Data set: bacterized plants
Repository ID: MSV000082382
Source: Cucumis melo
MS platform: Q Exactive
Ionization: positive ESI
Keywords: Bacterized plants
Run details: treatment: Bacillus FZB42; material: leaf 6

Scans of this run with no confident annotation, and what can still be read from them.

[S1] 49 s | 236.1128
159.065 100 C7H11O4+ (C2H7NO2 lost)
Best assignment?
[M+NH4]+ of C9H14O6; a weak lead is triacetin, CC(=O)OCC(COC(C)=O)OC(C)=O or something close to it.
Chance of each structure for C9H14O6 [M+NH4]+: triacetin, CC(=O)OCC(COC(C)=O)OC(C)=O 0.41 | not listed 0.59

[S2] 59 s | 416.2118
85.029 100 C4H5O2+
91.039 6 C3H7O3+
97.029 22 C5H5O2+
109.028 10 C6H5O2+
127.039 49 C6H7O3+
145.050 85 C6H9O4+
163.060 20 C6H11O5+
209.139 6 C9H21O5+
What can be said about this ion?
[M+NH4]+ of C16H30O11; a weak lead is CCCCOC1OC(CO)C(OC2OC(CO)C(O)C(O)C2O)C(O)C1O or something close to it.
Chance of each structure for C16H30O11 [M+NH4]+: CCCCOC1OC(CO)C(OC2OC(CO)C(O)C(O)C2O)C(O)C1O 0.34 | not listed 0.66

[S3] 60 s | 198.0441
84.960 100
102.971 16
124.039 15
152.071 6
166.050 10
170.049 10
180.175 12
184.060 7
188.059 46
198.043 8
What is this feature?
Reads as calcium adduct ion (CaC7H12NO3+).

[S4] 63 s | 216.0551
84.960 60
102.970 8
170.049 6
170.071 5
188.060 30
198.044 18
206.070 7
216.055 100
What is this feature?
Reads as calcium adduct ion (CaC7H14NO4+).

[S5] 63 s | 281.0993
83.086 8 C6H11+
120.066 11 C4H10NO3+
136.062 100 C5H6N5+
162.041 73 C6H4N5O+
281.098 7 C10H13N6O4+ precursor
What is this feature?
[M+H]+ of C10H12N6O4; best candidate, uncertain: 3-hydroxy-2-(7H-purin-6-ylcarbamoylamino)butanoic acid, CC(O)C(NC(=O)Nc1ncnc2nc[nH]c12)C(=O)O.
Chance of each structure for C10H12N6O4 [M+H]+: 3-hydroxy-2-(7H-purin-6-ylcarbamoylamino)butanoic acid, CC(O)C(NC(=O)Nc1ncnc2nc[nH]c12)C(=O)O 0.66 | not listed 0.34

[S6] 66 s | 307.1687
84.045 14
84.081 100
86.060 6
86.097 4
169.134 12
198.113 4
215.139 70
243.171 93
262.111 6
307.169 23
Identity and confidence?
Formula candidates: C13H27N2O4S+, score 0.85. Top candidate: [M+H]+ of C13H26N2O4S. Assuming C13H27N2O4S+: assigned ions: 262.111 C11H20NO4S+, 243.171 C12H23N2O3+, 215.139 C10H19N2O3+, 198.113 C10H16NO3+, 169.134 C9H17N2O+, 86.097 C5H12N+, 86.060 C4H8NO+, 84.081 C5H10N+, 84.045 C4H6NO+. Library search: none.

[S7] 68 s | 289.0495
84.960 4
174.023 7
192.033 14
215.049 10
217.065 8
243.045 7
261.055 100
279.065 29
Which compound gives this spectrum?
Mass differences fit CO to 261.055, C2H2O3 to 215.049. No confident formula. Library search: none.

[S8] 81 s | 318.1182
85.029 26 C4H5O2+
97.029 6 C5H5O2+
121.029 41 C7H5O2+
121.065 15 C8H9O+
127.039 8 C6H7O3+
139.039 100 C7H7O3+
145.050 9 C6H9O4+
Best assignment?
[M+NH4]+ of C13H16O8; a weak lead is Benzoic acid + 1O, O-Hex, O=C(O)c1ccc(OC2OC(CO)C(O)C(O)C2O)cc1 or something close to it.
Chance of each structure for C13H16O8 [M+NH4]+: Benzoic acid + 1O, O-Hex, O=C(O)c1ccc(OC2OC(CO)C(O)C(O)C2O)cc1 0.14 | glucosyl salicylate, O=C(OC1OC(CO)C(O)C(O)C1O)c1ccccc1O 0.04 | 1-(4-Hydroxybenzoyl)glucose, O=C(OC1OC(CO)C(O)C(O)C1O)c1ccc(O)cc1 0.04 | not listed 0.78

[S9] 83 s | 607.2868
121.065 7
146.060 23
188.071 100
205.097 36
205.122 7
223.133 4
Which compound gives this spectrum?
By mass alone: 121.065 C8H9O+. Formula candidates: C30H43N2O11+, score 0.29. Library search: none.

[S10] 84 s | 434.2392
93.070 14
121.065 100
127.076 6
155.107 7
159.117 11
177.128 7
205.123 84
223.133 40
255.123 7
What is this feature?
Formula candidates: C20H36NO9+, score 0.84. Top candidate: [M+NH4]+ of C20H32O9. Assuming C20H36NO9+: main product ions: 255.123 C13H19O5+, 223.133 C13H19O3+, 205.123 C13H17O2+, 177.128 C12H17O+, 159.117 C12H15+, 155.107 C9H15O2+, 127.076 C7H11O2+, 121.065 C8H9O+, 93.070 C7H9+. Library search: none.

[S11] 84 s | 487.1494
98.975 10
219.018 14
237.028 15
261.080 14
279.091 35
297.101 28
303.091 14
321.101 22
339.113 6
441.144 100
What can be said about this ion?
Mass differences fit CH2O2 to 441.144. Formula candidates: C18H33O11P2+, score 0.26. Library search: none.

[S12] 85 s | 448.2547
93.070 18 C7H9+
121.065 100 C8H9O+
127.075 7 C7H11O2+
155.107 11 C9H15O2+
159.117 12 C12H15+
177.127 5 C12H17O+
187.112 7 C13H15O+
205.123 97 C13H17O2+
223.133 49 C13H19O3+
241.144 7 C13H21O4+
Best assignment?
Ion formula probably C21H38NO9+.

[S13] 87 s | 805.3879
93.070 14 C7H9+
121.065 91 C8H9O+
159.117 14 C12H15+
187.112 6 C13H15O+
205.123 100 C13H17O2+
223.133 46 C13H19O3+
241.145 5
Identity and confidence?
Ion formula probably C38H61O18+.

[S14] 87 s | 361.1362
132.042 5 C6H7NNaO+
154.087 2 C8H12NO2+
179.056 9 C6H11O6+
191.056 20 C7H11O6+
192.064 1 C8H11NNaO3+
204.063 5 C9H11NNaO3+
268.029 1
301.117 9 C14H18N2NaO4+ (C2H4O2 lost)
343.127 21 C16H20N2NaO5+ (H2O lost)
361.138 100 C16H22N2NaO6+ precursor
Identity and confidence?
Likely formula C16H22N2O6 ([M+Na]+, ion C16H22N2NaO6+). Another ion of the same compound would help confirm this.

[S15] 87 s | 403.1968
83.049 5 C5H7O+
93.070 26 C7H9+
121.065 100 C8H9O+
127.075 7 C7H11O2+
155.107 8 C9H15O2+
159.117 12 C12H15+
177.128 4 C12H17O+
187.112 6 C13H15O+
205.123 51 C13H17O2+
223.133 14 C13H19O3+
Which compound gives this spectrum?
Likely formula C19H30O9 ([M+H]+, ion C19H31O9+).

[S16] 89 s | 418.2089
83.049 13 C5H7O+
85.029 16 C4H5O2+
101.023 35 C4H5O3+
109.065 16 C7H9O+
137.060 12 C8H9O2+
139.112 16 C9H15O+
165.055 20 C9H9O3+
179.107 34 C11H15O2+
221.118 100 C13H17O3+
239.128 68 C13H19O4+
What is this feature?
Ion formula probably C19H32NO9+.

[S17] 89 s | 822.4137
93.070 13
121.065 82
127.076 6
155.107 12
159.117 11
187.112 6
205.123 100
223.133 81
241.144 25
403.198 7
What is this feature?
By mass alone: 159.117 C12H15+, 127.076 C7H11O2+, 121.065 C8H9O+, 93.070 C7H9+. No confident formula. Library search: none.

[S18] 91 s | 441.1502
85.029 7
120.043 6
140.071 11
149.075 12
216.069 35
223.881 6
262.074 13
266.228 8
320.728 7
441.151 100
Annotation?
By mass alone: 140.071 C7H10NO2+, 85.029 C4H5O2+. No confident formula. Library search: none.

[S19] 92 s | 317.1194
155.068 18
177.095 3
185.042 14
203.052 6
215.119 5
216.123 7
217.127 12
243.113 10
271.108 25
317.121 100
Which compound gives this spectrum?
Ion formula probably C12H22NaO8+. A better scan would help confirm this.

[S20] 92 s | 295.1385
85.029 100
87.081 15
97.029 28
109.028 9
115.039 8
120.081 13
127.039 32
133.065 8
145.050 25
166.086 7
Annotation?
By mass alone: 145.050 C6H9O4+, 120.081 C8H10N+, 115.039 C5H7O3+, 87.081 C5H11O+, 85.029 C4H5O2+. No confident formula. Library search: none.

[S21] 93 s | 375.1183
151.040 6 C8H7O3+
167.070 6 C9H11O3+
195.101 6 C11H15O3+
213.069 21
213.111 40
313.116 67 C15H18N2NaO4+ (CH2O3 lost)
331.137 9
339.097 8
357.106 100 C16H18N2NaO6+ (H2O lost)
375.118 96 C16H20N2NaO7+ precursor
What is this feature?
Ion formula probably C16H20N2NaO7+. Another ion of the same compound would help confirm this.

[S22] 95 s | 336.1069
162.055 6 C9H8NO2+
174.092 6 C11H12NO+
214.087 12 C13H12NO2+
242.082 9 C14H12NO3+ (C2H6O4 lost)
246.076 8 C13H12NO4+ (C3H6O3 lost)
259.084 7
260.092 22 C14H14NO4+ (C2H4O3 lost)
290.102 100 C15H16NO5+ (CH2O2 lost)
318.095 8
336.107 10 C16H18NO7+ precursor
What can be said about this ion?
Likely formula C16H17NO7 ([M+H]+, ion C16H18NO7+).
Chance of each structure for C16H17NO7 [M+H]+: Salfredin A7, CC(C(=O)O)C1Cc2c(cc3c(c2O)CN(C(C)C(=O)O)C3=O)O1 0.13 | CCN1C(=O)c2c(cc3c(c2O)OCO3)C2=CC(O)C(O)C(O)C21 0.03 | not listed 0.84

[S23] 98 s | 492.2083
85.029 7 C4H5O2+
87.044 10 C4H7O2+
97.029 15 C5H5O2+
103.054 12 C8H7+
115.039 20 C5H7O3+
131.049 100 C9H7O+
133.050 15 C5H9O4+
150.076 4 C5H12NO4+
163.076 41 C10H11O2+
Best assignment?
[M+NH4]+ of C21H30O12; a weak lead is COc1cc(C=CCO)ccc1OC1OC(COC2OCC(O)(CO)C2O)C(O)C(O)C1O or something close to it.
Chance of each structure for C21H30O12 [M+NH4]+: COc1cc(C=CCO)ccc1OC1OC(CO)C(O)C(OC2OCC(O)(CO)C2O)C1O 0.06 | COc1cc(C=CCOC2OC(COC3OCC(O)(CO)C3O)C(O)C(O)C2O)ccc1O 0.04 | COc1cc(C=CCO)ccc1OC1OC(COC2OCC(O)(CO)C2O)C(O)C(O)C1O 0.04 | not listed 0.86

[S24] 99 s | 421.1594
179.055 9 C6H11O6+
206.043 48 C8H9NNaO4+
206.126 9
208.058 16 C8H11NNaO4+
221.066 16 C8H13O7+
222.074 16 C9H13NNaO4+
234.074 21 C10H13NNaO4+
341.111 8
403.148 13 C18H24N2NaO7+ (H2O lost)
421.159 100 C18H26N2NaO8+ precursor
What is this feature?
Ion formula probably C18H26N2NaO8+.

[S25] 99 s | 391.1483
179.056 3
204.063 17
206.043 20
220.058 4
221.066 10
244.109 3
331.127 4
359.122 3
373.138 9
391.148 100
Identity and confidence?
Mass differences fit H2O to 373.138, CH4O to 359.122, C2H4O2 to 331.127. No confident formula. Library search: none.

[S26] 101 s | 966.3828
87.044 6 C4H7O2+
97.029 10 C5H5O2+
103.054 9 C8H7+
115.039 18 C5H7O3+
131.049 100 C9H7O+
133.050 14 C5H9O4+
150.076 6 C5H12NO4+
163.076 77 C10H11O2+
Best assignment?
Ion formula probably C42H64NO24+.

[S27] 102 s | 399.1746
152.071 22 C8H10NO2+
166.086 10 C9H12NO2+
182.081 38 C9H12NO3+
194.081 100 C10H12NO3+
212.092 78 C10H14NO4+
243.113 4
271.108 19 C15H15N2O3+
299.102 5 C16H15N2O4+
317.113 6 C16H17N2O5+ (C2H10O3 lost)
363.156 11 C18H23N2O6+ (2 H2O lost)
Annotation?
Ion formula probably C18H27N2O8+.

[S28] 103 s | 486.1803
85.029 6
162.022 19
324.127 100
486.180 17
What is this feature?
Mass differences fit C6H10O5 to 324.127. Formula candidates: C22H32NO9S+, score 0.71. Assuming C22H32NO9S+: main product ions: 324.127 C16H22NO4S+, 162.022 C5H8NO3S+, 85.029 C4H5O2+. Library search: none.

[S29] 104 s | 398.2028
85.029 100 C4H5O2+
97.029 70 C5H5O2+
115.039 43 C5H7O3+
127.039 50 C6H7O3+
133.050 53 C5H9O4+
145.050 76 C6H9O4+
163.060 23 C6H11O5+
241.071 12
259.081 17
295.103 11 C11H19O9+
Annotation?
[M+NH4]+ of C16H28O10; a weak lead is C=C(C)CCOC1OC(COC2OCC(O)C(O)C2O)C(O)C(O)C1O or something close to it. Likely class: Fatty Acyls.
Chance of each structure for C16H28O10 [M+NH4]+: C=C(C)CCOC1OC(COC2OCC(O)C(O)C2O)C(O)C(O)C1O 0.08 | C=C(C)CCOC1OC(COC2OC(CO)C(O)C2O)C(O)C(O)C1O 0.05 | CCC=CCOC1OC(COC2OCC(O)C(O)C2O)C(O)C(O)C1O 0.05 | not listed 0.82

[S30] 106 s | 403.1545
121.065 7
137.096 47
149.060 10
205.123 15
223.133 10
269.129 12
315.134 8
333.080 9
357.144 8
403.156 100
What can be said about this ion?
By mass alone: 137.096 C9H13O+, 121.065 C8H9O+. No confident formula. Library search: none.
